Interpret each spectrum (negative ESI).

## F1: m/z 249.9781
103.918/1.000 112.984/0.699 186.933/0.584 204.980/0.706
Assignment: Reads as inorganic or metal-containing ion. Estimated probability 0.65. The spectrum may be mixed. Eluted at 361 s. Energy setting: 21.5.

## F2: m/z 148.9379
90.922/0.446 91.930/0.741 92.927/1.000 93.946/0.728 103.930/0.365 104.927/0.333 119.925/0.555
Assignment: Reads as inorganic or metal-containing ion. Estimated probability 0.80. The spectrum may be mixed. Eluted at 361 s. Energy setting: 21.5.

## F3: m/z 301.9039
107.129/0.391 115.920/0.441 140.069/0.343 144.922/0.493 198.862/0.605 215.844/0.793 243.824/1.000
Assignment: Reads as inorganic or metal-containing ion. Estimated probability 0.80. Eluted at 361 s. Energy setting: 21.5.

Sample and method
Species: Solanum lycopersicum
Acquired on: Thermo Q Exactive Plus Orbitrap
Study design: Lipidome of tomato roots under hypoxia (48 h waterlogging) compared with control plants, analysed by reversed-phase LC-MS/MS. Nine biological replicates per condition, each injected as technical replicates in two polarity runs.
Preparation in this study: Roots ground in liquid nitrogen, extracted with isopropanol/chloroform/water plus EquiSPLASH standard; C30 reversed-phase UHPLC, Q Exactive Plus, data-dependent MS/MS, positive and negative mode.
Sample metadata: material: roots; extract: isopropanol/chloroform/methanol lipid extraction; method: C30 reversed phase, negative mode; treatment: control (no waterlogging); strain: Moneymaker
Project: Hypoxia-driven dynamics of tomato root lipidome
